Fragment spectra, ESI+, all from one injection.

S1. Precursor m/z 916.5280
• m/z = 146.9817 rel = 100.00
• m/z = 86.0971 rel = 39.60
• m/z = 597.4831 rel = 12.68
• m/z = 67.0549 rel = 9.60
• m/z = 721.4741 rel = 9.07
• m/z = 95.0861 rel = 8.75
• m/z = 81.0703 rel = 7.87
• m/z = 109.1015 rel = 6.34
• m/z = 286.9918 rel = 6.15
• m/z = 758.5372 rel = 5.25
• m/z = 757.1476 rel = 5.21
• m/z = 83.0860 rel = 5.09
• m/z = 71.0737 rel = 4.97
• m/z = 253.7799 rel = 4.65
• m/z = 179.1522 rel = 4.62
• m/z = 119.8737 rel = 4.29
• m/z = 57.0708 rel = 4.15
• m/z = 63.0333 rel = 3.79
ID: By mass alone: 109.1015 C8H13+, 95.0861 C7H11+, 86.0971 C5H12N+, 83.0860 C6H11+, 81.0703 C6H9+, 67.0549 C5H7+. Observed at 13.8 min.

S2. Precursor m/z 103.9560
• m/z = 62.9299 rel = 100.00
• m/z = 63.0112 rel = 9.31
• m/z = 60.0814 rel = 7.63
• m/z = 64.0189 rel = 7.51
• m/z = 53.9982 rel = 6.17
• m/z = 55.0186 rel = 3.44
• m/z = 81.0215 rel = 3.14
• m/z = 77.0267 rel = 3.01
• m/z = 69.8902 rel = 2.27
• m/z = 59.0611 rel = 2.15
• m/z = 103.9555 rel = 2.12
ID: No confident match or formula. Observed at 11.2 min.

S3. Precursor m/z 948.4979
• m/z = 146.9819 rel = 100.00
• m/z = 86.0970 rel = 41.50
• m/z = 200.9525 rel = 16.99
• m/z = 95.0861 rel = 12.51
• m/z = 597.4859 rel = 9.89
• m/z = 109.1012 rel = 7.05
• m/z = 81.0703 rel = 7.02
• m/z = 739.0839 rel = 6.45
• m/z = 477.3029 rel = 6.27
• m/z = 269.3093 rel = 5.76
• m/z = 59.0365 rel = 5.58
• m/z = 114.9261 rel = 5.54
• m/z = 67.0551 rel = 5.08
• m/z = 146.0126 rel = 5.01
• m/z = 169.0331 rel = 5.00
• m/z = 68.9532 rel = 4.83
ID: By mass alone: 109.1012 C8H13+, 95.0861 C7H11+, 86.0970 C5H12N+, 81.0703 C6H9+, 67.0551 C5H7+. Observed at 13.8 min.

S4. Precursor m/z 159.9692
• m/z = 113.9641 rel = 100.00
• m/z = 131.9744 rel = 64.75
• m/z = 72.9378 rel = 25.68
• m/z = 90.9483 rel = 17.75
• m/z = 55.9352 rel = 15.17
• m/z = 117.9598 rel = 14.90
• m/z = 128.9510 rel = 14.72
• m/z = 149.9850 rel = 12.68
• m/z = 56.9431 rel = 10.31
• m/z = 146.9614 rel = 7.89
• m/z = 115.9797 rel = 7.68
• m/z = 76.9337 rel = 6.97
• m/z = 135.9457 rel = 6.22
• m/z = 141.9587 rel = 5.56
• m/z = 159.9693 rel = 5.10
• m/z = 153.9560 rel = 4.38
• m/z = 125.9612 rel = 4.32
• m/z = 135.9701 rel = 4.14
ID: Likely inorganic or metal-containing ion. Observed at 14.6 min.

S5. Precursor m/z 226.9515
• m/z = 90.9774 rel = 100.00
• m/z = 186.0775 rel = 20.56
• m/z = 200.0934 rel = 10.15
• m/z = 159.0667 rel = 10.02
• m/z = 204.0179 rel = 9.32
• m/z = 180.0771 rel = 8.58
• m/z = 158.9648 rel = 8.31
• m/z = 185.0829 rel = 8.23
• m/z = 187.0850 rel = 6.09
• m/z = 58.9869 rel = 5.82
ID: Reads as salt cluster ion (C3H3O6Na4+). Observed at 12.1 min.

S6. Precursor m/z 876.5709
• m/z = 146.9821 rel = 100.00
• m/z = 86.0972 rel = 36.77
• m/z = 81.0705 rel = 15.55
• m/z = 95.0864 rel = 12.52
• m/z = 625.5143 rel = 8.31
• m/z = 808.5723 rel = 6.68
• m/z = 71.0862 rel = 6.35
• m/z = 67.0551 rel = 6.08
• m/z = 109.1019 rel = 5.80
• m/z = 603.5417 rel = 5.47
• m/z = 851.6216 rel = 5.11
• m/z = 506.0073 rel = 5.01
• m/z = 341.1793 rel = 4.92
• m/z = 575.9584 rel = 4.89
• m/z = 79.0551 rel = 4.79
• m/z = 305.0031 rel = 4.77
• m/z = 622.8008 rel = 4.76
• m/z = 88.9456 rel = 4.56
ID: By mass alone: 109.1019 C8H13+, 95.0864 C7H11+, 86.0972 C5H12N+, 81.0705 C6H9+, 71.0862 C5H11+, 67.0551 C5H7+. Observed at 13.7 min.

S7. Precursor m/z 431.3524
• m/z = 167.0706 rel = 100.00 ion = C9H11O3+
• m/z = 90.9774 rel = 32.06
• m/z = 151.0755 rel = 25.15 ion = C9H11O2+
• m/z = 431.3526 rel = 22.90 ion = C28H47O3+ precursor
• m/z = 158.9644 rel = 17.72
• m/z = 226.9519 rel = 16.94
• m/z = 57.0707 rel = 11.55 ion = C4H9+
• m/z = 165.0912 rel = 10.38 ion = C10H13O2+
• m/z = 189.0912 rel = 9.60 ion = C12H13O2+
• m/z = 207.1005 rel = 9.25
• m/z = 71.0861 rel = 9.10 ion = C5H11+
• m/z = 203.1074 rel = 8.03 ion = C13H15O2+
• m/z = 85.1017 rel = 7.75 ion = C6H13+
• m/z = 221.1178 rel = 7.58 ion = C13H17O3+
• m/z = 97.1016 rel = 7.54 ion = C7H13+
• m/z = 95.0863 rel = 7.15 ion = C7H11+
• m/z = 81.0704 rel = 6.73 ion = C6H9+
• m/z = 76.0900 rel = 6.71
ID: Ion formula probably C28H47O3+. Observed at 11.2 min.
Possible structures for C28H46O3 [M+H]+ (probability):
18% CC(=CCC1=C(O)C(C)=C(C)C(=O)C1=O)CCCC(C)CCCC(C)CCCC(C)C
16% CC1=C(C)C2=C(CCC(C)(CCCC(C)CCCC(C)CCCC(C)C)O2)C(=O)C1=O
4% COC1=C(CC=C(C)CCCC(C)CCCC(C)CCCC(C)C)C(=O)C(C)=CC1=O
62% not listed

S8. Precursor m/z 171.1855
• m/z = 100.1125 rel = 100.00 ion = C6H14N+ (C4H9N lost)
• m/z = 128.1433 rel = 33.13 ion = C8H18N+ (C2H5N lost)
• m/z = 89.0715 rel = 13.51
• m/z = 72.0814 rel = 12.33 ion = C4H10N+ (C6H13N lost)
• m/z = 72.0452 rel = 12.09
• m/z = 124.0877 rel = 11.40
• m/z = 145.0513 rel = 7.45
• m/z = 112.0042 rel = 7.42
• m/z = 69.0705 rel = 7.39 ion = C5H9+
ID: C10H23N2+; most likely C10H22N2 as [M+H]+. No structure assigned. Observed at 11.8 min.

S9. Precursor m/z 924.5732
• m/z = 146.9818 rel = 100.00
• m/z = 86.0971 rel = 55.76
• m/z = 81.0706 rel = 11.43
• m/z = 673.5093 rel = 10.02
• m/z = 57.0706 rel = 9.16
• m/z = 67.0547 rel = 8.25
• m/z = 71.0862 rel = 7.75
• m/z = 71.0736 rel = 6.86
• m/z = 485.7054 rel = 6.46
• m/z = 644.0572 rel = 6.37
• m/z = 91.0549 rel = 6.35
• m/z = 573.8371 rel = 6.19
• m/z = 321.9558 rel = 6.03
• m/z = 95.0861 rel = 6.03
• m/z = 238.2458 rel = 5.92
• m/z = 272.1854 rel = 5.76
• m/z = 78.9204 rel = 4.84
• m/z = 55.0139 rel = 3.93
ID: By mass alone: 95.0861 C7H11+, 91.0549 C7H7+, 86.0971 C5H12N+, 81.0706 C6H9+, 71.0862 C5H11+, 67.0547 C5H7+, 57.0706 C4H9+. Observed at 13.8 min.

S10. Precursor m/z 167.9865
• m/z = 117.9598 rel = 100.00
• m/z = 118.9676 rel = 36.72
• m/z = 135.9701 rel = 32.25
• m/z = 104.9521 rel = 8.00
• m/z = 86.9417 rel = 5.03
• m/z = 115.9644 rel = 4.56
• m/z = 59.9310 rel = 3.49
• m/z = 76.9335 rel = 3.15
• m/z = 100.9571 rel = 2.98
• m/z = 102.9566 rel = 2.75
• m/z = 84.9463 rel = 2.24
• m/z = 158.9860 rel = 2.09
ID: Likely inorganic or metal-containing ion. Observed at 14.0 min.

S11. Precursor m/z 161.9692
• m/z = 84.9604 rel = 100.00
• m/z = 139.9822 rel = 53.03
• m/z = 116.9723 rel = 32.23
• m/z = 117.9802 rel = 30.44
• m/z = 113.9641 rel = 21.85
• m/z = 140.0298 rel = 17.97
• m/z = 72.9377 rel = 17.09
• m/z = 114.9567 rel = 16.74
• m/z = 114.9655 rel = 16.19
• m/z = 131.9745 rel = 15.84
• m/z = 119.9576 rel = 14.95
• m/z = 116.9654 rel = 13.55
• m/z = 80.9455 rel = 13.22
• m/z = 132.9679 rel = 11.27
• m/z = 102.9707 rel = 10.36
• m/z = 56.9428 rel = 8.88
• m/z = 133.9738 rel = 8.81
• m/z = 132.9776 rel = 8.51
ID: Likely inorganic or metal-containing ion. Observed at 14.9 min.

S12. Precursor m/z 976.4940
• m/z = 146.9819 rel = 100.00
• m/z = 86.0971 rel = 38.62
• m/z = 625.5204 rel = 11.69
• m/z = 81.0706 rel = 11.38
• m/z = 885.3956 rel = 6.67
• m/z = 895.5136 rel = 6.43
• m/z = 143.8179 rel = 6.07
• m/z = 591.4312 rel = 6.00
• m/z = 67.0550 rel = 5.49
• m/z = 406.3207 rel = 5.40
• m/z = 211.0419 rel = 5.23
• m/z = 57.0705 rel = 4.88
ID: By mass alone: 86.0971 C5H12N+, 81.0706 C6H9+, 67.0550 C5H7+. Observed at 13.7 min.

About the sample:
MS platform: Q Exactive
Method: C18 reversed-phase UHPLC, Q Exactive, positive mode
Run type: blank
Study: Lab Serum Samples - No Phree Kit 020520
MassIVE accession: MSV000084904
